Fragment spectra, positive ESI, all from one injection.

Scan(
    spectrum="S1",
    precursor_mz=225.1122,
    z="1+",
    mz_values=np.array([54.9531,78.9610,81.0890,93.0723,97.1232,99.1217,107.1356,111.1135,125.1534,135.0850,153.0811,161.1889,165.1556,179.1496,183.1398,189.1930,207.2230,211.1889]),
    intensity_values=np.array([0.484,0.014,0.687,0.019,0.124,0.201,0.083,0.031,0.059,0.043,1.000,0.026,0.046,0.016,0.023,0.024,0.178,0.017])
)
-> Tentative composition C12H17O4+. This scan alone may not settle the call. Some main peaks are unassigned, so the spectrum may be mixed. Retention time: 3.7 min.

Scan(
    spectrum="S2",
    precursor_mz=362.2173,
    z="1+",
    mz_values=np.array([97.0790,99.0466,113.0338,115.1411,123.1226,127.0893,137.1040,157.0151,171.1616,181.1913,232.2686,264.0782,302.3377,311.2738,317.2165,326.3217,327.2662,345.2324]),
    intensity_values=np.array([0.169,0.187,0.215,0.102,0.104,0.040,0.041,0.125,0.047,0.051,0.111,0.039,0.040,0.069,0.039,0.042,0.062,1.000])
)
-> Ion formula C17H32NO7+; adduct and structure open. This scan alone may not settle the call. Some main peaks are unassigned, so the spectrum may be mixed. Retention time: 3.8 min.

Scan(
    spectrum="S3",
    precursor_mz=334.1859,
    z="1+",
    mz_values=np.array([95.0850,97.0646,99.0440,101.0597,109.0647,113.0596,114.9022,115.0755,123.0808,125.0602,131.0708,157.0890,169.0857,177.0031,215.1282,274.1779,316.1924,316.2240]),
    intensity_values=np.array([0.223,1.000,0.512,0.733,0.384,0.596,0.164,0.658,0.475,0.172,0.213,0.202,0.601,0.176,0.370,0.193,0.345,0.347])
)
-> Ion formula C15H28NO7+; adduct and structure open. This scan alone may not settle the call. Retention time: 3.8 min.

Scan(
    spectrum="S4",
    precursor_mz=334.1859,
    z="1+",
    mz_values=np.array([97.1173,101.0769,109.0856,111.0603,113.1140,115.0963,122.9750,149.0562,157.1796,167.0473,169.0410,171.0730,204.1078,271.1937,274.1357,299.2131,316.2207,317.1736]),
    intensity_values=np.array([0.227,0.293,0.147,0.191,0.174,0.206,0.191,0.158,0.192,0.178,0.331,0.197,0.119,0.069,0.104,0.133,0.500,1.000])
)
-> Ion formula C15H28NO7+; adduct and structure open. This scan alone may not settle the call. Some main peaks are unassigned, so the spectrum may be mixed. Retention time: 3.8 min.

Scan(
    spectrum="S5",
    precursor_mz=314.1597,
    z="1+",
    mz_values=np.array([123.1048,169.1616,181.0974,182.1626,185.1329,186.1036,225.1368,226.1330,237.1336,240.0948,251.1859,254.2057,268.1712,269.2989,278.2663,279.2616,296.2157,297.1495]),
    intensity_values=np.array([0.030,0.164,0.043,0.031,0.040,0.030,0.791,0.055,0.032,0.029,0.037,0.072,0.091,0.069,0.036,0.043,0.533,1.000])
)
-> Tentative composition C15H24NO6+. This scan alone may not settle the call. Some main peaks are unassigned, so the spectrum may be mixed. Retention time: 3.8 min.

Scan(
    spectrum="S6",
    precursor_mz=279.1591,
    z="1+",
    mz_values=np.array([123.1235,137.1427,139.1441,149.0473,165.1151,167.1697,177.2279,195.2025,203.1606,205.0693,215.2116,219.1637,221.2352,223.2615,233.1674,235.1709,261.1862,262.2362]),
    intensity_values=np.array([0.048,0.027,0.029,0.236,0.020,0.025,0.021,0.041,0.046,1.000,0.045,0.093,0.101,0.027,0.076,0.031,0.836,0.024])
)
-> Ion formula C16H23O4+; adduct and structure open. This scan alone may not settle the call. Some main peaks are unassigned, so the spectrum may be mixed. Retention time: 3.8 min.

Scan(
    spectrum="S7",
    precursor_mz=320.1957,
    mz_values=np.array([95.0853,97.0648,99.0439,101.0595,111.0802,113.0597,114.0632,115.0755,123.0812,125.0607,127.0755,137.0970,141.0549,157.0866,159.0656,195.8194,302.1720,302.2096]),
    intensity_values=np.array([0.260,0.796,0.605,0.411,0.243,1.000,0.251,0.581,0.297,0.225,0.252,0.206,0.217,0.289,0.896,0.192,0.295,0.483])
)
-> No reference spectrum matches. Formula: undetermined. Fragments with one fitting formula: 115.0755 C6H11O2+, 113.0597 C6H9O2+, 101.0595 C5H9O2+, 99.0439 C5H7O2+, 97.0648 C6H9O+. Retention time: 3.9 min.

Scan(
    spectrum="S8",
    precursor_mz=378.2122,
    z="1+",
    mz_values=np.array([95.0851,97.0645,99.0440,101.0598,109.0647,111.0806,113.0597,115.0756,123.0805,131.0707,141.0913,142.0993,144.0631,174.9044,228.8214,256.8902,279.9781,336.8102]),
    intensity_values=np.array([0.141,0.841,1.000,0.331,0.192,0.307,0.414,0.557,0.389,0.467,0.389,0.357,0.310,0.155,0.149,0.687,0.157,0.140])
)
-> Tentative composition C17H32NO8+. The call may need more than this one scan. Retention time: 3.9 min.

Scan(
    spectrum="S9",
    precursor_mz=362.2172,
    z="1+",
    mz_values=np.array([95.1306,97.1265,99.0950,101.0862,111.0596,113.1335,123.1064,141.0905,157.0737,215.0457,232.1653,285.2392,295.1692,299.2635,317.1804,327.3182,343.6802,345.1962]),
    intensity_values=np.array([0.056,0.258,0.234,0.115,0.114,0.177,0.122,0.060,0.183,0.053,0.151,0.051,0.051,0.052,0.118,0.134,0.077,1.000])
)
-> Ion formula C17H32NO7+; adduct and structure open. This scan alone may not settle the call. Some main peaks are unassigned, so the spectrum may be mixed. Retention time: 3.9 min.

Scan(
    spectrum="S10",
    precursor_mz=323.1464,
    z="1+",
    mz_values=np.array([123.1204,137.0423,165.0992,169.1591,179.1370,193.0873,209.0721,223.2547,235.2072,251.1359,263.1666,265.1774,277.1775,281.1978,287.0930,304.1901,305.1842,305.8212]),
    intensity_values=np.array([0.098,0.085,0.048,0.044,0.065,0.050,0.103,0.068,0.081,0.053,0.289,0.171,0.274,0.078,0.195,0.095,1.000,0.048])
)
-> Ion formula C15H24NaO6+; adduct and structure open. This ion alone may not settle the call. Some main peaks are unassigned, so the spectrum may be mixed. Retention time: 4.0 min.

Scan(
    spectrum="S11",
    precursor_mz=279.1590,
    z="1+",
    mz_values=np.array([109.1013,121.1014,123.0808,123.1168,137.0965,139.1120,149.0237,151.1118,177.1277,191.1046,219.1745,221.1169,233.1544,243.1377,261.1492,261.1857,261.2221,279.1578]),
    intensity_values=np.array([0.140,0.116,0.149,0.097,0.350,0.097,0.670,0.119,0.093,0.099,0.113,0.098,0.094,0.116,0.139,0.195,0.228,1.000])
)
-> Fragments: 149.0237 C8H5O3+, 137.0965 C9H13O+, 123.0808 C8H11O+, 109.1013 C8H13+. Likely formula C16H22O4 ([M+H]+, ion C16H23O4+). Class: Benzene and substituted derivatives. Retention time: 4.0 min.
Chance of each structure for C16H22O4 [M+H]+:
- 0.30 Dibutyl phthalate, CCCCOC(=O)c1ccccc1C(=O)OCCCC
- 0.07 Diisobutyl phthalate, CC(C)COC(=O)c1ccccc1C(=O)OCC(C)C
- 0.06 MEHP, CCCCC(CC)COC(=O)c1ccccc1C(=O)O
- 0.05 Octyl hydrogen phthalate, CCCCCCCCOC(=O)c1ccccc1C(=O)O
- 0.52 none of these

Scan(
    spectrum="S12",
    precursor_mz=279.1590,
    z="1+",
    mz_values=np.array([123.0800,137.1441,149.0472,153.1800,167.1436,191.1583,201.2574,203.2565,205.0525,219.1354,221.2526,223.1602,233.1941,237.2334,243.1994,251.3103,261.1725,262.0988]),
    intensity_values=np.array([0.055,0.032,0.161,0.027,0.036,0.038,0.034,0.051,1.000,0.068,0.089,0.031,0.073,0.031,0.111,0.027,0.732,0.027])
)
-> Ion formula C16H23O4+; adduct and structure open. This scan alone may not settle the call. Some main peaks are unassigned, so the spectrum may be mixed. Retention time: 4.0 min.

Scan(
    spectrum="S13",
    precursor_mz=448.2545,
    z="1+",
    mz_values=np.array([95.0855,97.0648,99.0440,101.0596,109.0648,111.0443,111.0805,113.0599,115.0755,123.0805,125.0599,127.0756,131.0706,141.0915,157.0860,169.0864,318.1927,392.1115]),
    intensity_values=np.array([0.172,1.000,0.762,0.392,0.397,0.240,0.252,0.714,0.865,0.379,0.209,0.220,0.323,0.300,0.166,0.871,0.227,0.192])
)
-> Fragment formulas: 169.0864 C9H13O3+, 97.0648 C6H9O+. Tentative composition C21H38NO9+. Retention time: 4.0 min.

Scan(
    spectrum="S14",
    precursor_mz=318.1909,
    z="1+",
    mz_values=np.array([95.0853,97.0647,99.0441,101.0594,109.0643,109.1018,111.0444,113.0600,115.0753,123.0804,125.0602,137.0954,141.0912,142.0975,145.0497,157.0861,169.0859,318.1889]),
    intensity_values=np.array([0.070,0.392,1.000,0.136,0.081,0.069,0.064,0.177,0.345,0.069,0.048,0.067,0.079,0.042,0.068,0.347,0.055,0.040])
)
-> Fragment formulas: 157.0861 C8H13O3+, 115.0753 C6H11O2+, 113.0600 C6H9O2+, 101.0594 C5H9O2+, 99.0441 C5H7O2+, 97.0647 C6H9O+. Likely formula C15H24O6 ([M+NH4]+, ion C15H28NO6+). Retention time: 4.0 min.
Chance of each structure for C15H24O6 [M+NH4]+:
- 0.11 CC=COC1C(C2COC(C)(C)O2)OC2OC(C)(C)OC21
- 0.89 none of these

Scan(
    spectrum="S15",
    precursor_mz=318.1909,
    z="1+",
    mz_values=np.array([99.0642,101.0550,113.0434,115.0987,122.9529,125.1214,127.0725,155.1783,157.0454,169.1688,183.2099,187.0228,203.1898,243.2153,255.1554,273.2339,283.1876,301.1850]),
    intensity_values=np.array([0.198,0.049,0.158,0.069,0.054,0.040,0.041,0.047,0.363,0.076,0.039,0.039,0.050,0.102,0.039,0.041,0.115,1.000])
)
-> Ion formula C15H28NO6+; adduct and structure open. This scan alone may not settle the call. Some main peaks are unassigned, so the spectrum may be mixed. Retention time: 4.0 min.

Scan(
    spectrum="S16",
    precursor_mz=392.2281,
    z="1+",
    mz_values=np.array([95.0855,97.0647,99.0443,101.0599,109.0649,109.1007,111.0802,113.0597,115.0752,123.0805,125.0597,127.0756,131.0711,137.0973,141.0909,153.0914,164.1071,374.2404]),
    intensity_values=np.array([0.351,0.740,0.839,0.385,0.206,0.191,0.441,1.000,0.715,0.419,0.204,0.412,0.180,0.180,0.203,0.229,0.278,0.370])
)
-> Tentative composition C18H34NO8+. Retention time: 4.0 min.

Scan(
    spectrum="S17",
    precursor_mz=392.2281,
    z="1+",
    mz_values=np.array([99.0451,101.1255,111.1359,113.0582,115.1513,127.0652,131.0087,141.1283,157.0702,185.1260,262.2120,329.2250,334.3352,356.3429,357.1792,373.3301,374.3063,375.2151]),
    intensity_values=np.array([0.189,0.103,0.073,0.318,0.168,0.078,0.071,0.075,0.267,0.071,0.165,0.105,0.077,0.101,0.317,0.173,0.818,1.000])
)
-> Tentative composition C18H34NO8+. This scan alone may not settle the call. Some main peaks are unassigned, so the spectrum may be mixed. Retention time: 4.1 min.

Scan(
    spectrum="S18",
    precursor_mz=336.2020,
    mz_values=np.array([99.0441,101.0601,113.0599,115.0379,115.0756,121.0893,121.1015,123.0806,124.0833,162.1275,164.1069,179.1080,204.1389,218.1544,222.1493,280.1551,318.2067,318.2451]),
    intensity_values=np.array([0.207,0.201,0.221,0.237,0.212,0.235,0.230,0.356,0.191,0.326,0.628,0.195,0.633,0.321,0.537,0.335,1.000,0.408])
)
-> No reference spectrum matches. Formula: undetermined. Fragments with one fitting formula: 123.0806 C8H11O+, 121.1015 C9H13+, 115.0756 C6H11O2+, 113.0599 C6H9O2+, 99.0441 C5H7O2+. Retention time: 4.1 min.

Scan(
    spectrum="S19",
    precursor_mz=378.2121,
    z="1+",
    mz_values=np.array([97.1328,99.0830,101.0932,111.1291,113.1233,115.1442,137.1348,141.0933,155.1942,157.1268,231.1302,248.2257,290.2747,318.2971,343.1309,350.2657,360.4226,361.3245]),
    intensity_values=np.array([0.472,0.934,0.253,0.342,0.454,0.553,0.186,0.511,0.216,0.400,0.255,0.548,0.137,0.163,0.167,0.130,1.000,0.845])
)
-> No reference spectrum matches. Formula: undetermined. Retention time: 4.1 min.

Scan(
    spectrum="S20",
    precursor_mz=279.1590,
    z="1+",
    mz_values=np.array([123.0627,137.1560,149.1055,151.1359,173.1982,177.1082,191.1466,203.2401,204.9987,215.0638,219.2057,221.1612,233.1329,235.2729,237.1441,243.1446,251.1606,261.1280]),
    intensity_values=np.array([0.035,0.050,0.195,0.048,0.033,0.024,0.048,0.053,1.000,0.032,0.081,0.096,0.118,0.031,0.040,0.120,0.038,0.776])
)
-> Ion formula C16H23O4+; adduct and structure open. This scan alone may not settle the call. Some main peaks are unassigned, so the spectrum may be mixed. Retention time: 4.1 min.

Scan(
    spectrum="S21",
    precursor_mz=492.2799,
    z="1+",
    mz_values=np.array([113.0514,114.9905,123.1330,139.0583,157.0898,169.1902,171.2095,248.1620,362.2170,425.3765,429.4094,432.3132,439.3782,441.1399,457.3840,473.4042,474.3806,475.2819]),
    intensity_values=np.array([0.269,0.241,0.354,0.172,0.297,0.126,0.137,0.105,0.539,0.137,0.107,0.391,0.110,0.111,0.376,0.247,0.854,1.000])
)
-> Ion formula C23H42NO10+; adduct and structure open. This scan alone may not settle the call. Some main peaks are unassigned, so the spectrum may be mixed. Retention time: 4.2 min.

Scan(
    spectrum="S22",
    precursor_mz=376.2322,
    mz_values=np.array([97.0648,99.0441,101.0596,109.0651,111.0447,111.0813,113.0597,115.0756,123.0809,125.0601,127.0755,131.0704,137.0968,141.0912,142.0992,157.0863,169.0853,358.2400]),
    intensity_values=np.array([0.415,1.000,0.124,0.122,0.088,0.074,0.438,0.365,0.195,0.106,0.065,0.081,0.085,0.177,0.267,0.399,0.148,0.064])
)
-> Tentative composition C18H34NO7+. This scan alone may not settle the call. Retention time: 4.2 min.

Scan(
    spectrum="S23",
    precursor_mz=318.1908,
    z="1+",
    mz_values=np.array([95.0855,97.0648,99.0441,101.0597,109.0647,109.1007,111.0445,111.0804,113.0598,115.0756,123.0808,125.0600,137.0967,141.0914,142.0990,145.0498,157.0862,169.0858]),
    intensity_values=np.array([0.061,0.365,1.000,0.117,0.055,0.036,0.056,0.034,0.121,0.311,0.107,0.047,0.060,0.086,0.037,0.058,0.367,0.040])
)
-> Likely formula C15H24O6 ([M+NH4]+, ion C15H28NO6+). Retention time: 4.2 min.
Chance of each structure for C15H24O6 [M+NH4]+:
- 0.11 CC=COC1C(C2COC(C)(C)O2)OC2OC(C)(C)OC21
- 0.89 none of these

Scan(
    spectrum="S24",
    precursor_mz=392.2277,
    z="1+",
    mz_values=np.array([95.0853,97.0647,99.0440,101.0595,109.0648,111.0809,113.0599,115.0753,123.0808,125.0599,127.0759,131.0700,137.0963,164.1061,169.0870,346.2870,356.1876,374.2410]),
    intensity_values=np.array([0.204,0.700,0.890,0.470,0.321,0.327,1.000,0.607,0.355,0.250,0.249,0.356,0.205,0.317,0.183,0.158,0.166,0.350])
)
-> Tentative composition C18H34NO8+. This scan alone may not settle the call. Retention time: 4.3 min.

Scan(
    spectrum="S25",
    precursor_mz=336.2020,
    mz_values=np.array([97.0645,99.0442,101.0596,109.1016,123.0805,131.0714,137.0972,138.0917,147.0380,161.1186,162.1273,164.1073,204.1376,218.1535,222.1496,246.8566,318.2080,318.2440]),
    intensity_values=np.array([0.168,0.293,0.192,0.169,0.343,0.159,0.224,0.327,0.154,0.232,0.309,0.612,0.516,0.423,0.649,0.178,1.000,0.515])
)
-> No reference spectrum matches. Formula: undetermined. Fragments with one fitting formula: 123.0805 C8H11O+, 109.1016 C8H13+, 101.0596 C5H9O2+, 99.0442 C5H7O2+, 97.0645 C6H9O+. Retention time: 4.3 min.

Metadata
Organism or sample type: Homo sapiens
Instrument: LTQ Orbitrap Velos
Material: hepatocarcinoma cell line cells
Time: 24 h
Method: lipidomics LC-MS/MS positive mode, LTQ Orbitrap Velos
Treatment: mock infection (no virus)
Extract: chloroform/methanol lipid phase (MPLEx)
Dataset: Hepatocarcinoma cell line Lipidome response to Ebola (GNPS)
Tags: omics, lipidomics, Ebola
